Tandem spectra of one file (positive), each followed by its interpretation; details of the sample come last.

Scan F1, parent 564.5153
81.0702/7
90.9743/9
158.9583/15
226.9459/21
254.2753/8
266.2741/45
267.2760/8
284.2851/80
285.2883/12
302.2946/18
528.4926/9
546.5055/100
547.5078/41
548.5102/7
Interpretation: Losses from the precursor: H2O to 546.5055. Fragments with one fitting formula: 81.0702 C6H9+. No confident formula. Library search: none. Elutes at 10.6 min.

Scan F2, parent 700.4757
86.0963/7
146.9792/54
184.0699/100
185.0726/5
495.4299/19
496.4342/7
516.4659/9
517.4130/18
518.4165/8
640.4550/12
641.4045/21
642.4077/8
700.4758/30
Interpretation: Losses from the precursor: C3H9N to 641.4045, C2H4O2 to 640.4550. Fragments with one fitting formula: 86.0963 C5H12N+. No confident formula. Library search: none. Elutes at 9.9 min.

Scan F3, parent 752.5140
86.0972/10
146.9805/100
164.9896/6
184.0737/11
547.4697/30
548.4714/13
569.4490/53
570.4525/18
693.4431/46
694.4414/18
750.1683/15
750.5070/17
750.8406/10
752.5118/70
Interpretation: Losses from the precursor: C3H9N to 693.4431. Fragments with one fitting formula: 86.0972 C5H12N+. No confident formula. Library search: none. Elutes at 11.7 min.

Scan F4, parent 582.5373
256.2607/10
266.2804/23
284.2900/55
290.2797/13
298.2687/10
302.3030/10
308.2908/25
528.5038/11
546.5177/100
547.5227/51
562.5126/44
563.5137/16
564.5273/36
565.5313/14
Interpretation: Losses from the precursor: H2O to 564.5273, 2 H2O to 546.5177. No confident formula. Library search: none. Elutes at 9.6 min.

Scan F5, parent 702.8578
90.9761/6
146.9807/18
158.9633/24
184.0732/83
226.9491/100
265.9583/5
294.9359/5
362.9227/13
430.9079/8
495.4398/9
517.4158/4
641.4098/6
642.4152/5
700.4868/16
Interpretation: Reads as salt cluster ion (C7H14O21P2Na9+). A better scan would help confirm this. Estimated probability 0.80. Elutes at 11.9 min.

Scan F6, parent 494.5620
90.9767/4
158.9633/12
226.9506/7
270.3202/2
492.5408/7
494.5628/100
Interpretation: Reads as inorganic or metal-containing ion. Estimated probability 0.80. Elutes at 11.8 min.

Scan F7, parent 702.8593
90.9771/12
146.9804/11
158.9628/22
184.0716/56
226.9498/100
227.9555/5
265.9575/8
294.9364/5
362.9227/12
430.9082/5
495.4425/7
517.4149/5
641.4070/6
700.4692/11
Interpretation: Reads as salt cluster ion (C7H14O21P2Na9+). A better scan would help confirm this. Estimated probability 0.80. Elutes at 11.8 min.

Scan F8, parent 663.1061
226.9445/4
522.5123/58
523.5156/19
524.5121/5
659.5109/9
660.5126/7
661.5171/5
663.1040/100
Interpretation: Reads as inorganic or metal-containing ion. Estimated probability 0.80. Elutes at 10.8 min.

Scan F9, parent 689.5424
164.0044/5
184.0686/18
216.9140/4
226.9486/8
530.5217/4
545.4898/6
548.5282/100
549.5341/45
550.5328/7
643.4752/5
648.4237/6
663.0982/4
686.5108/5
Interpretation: Reads as inorganic or metal-containing ion. Estimated probability 0.80. Elutes at 11.0 min.

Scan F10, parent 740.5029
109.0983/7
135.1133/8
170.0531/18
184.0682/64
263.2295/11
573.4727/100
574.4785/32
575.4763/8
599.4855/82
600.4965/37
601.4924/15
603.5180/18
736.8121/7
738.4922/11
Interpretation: Losses from the precursor: C2H8NO4P to 599.4855. Fragments with one fitting formula: 135.1133 C5H15N2O2+. No confident formula. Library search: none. Elutes at 10.5 min.

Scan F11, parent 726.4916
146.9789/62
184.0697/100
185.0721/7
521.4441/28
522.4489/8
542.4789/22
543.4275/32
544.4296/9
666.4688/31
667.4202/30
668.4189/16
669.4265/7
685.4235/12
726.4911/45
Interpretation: Losses from the precursor: C3H9N to 667.4202. No confident formula. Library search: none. Elutes at 10.1 min.

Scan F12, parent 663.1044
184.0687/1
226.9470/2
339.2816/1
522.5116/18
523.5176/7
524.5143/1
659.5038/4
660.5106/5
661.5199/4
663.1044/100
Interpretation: Reads as inorganic or metal-containing ion. Estimated probability 0.80. Elutes at 10.9 min.

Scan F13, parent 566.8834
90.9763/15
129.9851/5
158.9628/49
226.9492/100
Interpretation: Reads as inorganic or metal-containing ion. Estimated probability 0.80. Elutes at 11.7 min.

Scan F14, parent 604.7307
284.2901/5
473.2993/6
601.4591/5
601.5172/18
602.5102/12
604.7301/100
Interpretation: Reads as inorganic or metal-containing ion. A better scan would help confirm this. Estimated probability 0.78. Elutes at 10.1 min.

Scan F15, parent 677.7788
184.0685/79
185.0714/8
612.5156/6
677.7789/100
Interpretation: Reads as inorganic or metal-containing ion. A better scan would help confirm this. Estimated probability 0.78. Elutes at 10.8 min.

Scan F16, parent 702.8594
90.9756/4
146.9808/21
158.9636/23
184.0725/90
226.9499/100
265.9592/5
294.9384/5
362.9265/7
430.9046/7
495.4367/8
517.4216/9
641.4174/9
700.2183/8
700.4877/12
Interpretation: Reads as salt cluster ion (C7H14O21P2Na9+). A better scan would help confirm this. Estimated probability 0.80. Elutes at 11.9 min.

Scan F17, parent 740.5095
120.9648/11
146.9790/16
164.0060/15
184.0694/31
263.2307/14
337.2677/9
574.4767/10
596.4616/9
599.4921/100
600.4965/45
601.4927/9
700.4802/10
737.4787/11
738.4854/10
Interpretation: Losses from the precursor: C2H8NO4P to 599.4921. No confident formula. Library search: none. Elutes at 10.1 min.

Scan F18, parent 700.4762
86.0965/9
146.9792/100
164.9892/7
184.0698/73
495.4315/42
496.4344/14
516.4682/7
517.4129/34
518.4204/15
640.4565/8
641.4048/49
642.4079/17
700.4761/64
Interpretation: Losses from the precursor: C3H9N to 641.4048. Fragments with one fitting formula: 86.0965 C5H12N+. No confident formula. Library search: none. Elutes at 9.9 min.

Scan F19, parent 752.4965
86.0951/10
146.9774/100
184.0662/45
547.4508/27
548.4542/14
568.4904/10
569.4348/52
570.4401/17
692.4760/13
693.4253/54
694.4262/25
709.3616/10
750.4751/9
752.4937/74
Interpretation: Losses from the precursor: C3H9N to 693.4253, C2H4O2 to 692.4760. No confident formula. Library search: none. Elutes at 10.6 min.

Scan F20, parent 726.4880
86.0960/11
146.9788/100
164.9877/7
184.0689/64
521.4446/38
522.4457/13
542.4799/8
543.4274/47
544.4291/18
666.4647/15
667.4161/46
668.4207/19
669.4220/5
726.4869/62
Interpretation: Losses from the precursor: C3H9N to 667.4161. Fragments with one fitting formula: 86.0960 C5H12N+. No confident formula. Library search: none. Elutes at 10.2 min.

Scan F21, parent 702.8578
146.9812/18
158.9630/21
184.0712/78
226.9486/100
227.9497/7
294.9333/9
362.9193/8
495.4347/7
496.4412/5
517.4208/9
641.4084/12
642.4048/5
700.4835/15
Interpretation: Reads as salt cluster ion (C7H14O21P2Na9+). A better scan would help confirm this. Estimated probability 0.80. Elutes at 11.7 min.

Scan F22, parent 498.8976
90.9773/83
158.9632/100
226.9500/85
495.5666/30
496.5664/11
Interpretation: Reads as inorganic or metal-containing ion. Estimated probability 0.80. Elutes at 11.9 min.

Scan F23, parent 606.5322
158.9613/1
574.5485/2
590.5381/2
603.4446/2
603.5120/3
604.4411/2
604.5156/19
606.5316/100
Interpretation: Reads as inorganic or metal-containing ion. Estimated probability 0.65. Elutes at 10.0 min.

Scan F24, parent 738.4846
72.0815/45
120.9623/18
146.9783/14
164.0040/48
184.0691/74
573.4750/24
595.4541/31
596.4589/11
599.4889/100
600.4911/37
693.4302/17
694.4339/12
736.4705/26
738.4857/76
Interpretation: Losses from the precursor: C2H7N to 693.4302. Fragments with one fitting formula: 72.0815 C4H10N+. No confident formula. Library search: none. Elutes at 10.3 min.

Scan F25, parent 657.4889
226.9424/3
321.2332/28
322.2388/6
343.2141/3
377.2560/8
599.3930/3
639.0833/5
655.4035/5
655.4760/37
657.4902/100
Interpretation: Ion formula probably C39H68NaO6+. What was isolated is the M+2 isotope of that ion. Elutes at 10.4 min.

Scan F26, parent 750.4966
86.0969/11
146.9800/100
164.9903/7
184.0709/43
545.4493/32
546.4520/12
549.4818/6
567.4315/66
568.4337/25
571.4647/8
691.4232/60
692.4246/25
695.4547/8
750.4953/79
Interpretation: Losses from the precursor: C3H9N to 691.4232. Fragments with one fitting formula: 86.0969 C5H12N+. No confident formula. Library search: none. Elutes at 9.5 min.

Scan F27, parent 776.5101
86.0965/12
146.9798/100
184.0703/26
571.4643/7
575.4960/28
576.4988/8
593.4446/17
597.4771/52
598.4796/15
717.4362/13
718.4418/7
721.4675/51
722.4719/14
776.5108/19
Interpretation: Losses from the precursor: C3H9N to 717.4362. Fragments with one fitting formula: 86.0965 C5H12N+. No confident formula. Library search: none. Elutes at 9.7 min.

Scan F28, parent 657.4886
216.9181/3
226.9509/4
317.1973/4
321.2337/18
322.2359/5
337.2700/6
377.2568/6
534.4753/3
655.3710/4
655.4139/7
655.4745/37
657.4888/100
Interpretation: Ion formula probably C39H68NaO6+. What was isolated is the M+2 isotope of that ion. Elutes at 10.4 min.

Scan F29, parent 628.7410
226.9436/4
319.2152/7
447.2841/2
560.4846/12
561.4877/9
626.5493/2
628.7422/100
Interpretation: Reads as inorganic or metal-containing ion. A better scan would help confirm this. Estimated probability 0.73. Elutes at 10.6 min.

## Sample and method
Source given for the study: Mus musculus
Mass spectrometer: impact
Preparation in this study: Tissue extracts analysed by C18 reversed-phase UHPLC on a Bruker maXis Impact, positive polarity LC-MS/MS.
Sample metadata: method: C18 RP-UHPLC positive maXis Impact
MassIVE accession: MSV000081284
